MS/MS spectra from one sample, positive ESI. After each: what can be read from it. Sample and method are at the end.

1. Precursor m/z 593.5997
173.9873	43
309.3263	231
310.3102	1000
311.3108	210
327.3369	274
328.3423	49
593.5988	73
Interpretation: Likely CCCCCCCCCCCCCCCCCC(=O)NCCNC(=O)CCCCCCCCCCCCCCCCC or a close isomer (C38H76N2O2, [M+H]+). Class: Fatty Acyls. RT 717 s.
Possible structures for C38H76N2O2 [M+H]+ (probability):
0.75 CCCCCCCCCCCCCCCCCC(=O)NCCNC(=O)CCCCCCCCCCCCCCCCC
0.25 other
Peak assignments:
309.3263 = C20H41N2+
310.3102 = C20H40NO+
327.3369 = C20H43N2O+
593.5988 = precursor

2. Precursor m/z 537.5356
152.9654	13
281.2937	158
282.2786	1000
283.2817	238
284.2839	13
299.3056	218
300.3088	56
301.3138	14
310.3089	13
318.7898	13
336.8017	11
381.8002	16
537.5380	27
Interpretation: [M+H]+ of C34H68N2O2; a weak lead is N-[2-(hexadecanoylamino)ethyl]hexadecanamide, CCCCCCCCCCCCCCCC(=O)NCCNC(=O)CCCCCCCCCCCCCCC or something close to it. Class: Fatty Acyls. RT 718 s.
Possible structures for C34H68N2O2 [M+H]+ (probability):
0.68 N-[2-(hexadecanoylamino)ethyl]hexadecanamide, CCCCCCCCCCCCCCCC(=O)NCCNC(=O)CCCCCCCCCCCCCCC
0.32 other
Peak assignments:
281.2937 = C18H37N2+
282.2786 = C18H36NO+
299.3056 = C18H39N2O+
537.5380 = precursor

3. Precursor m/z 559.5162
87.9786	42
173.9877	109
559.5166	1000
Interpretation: Likely inorganic or metal-containing ion. A better scan would help confirm this. RT 751 s.

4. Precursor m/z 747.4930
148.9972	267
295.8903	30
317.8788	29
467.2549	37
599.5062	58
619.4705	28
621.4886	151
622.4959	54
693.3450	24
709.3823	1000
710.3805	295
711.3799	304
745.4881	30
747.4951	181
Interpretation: Tentative composition C41H73NaO8P+. Some main peaks are unassigned, so the spectrum may be mixed. RT 784 s.

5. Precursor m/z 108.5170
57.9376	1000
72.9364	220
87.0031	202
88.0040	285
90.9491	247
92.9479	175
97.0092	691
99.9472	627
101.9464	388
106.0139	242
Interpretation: Likely inorganic or metal-containing ion. A better scan would help confirm this. RT 795 s.

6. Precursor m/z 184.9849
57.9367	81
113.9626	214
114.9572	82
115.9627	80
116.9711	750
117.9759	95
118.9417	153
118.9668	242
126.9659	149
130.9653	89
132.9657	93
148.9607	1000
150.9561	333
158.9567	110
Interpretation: Likely inorganic or metal-containing ion. RT 796 s.

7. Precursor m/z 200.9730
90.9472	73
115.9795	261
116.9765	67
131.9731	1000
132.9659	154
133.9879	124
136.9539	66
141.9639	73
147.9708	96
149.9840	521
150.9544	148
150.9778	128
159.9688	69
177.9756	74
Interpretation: Likely inorganic or metal-containing ion. RT 807 s.

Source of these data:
Source given for the study: food metagenome
Acquired on: maXis
Run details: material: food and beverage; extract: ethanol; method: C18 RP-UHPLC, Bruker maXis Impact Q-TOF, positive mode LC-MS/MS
Data set: Global Foodomics dataset 3500
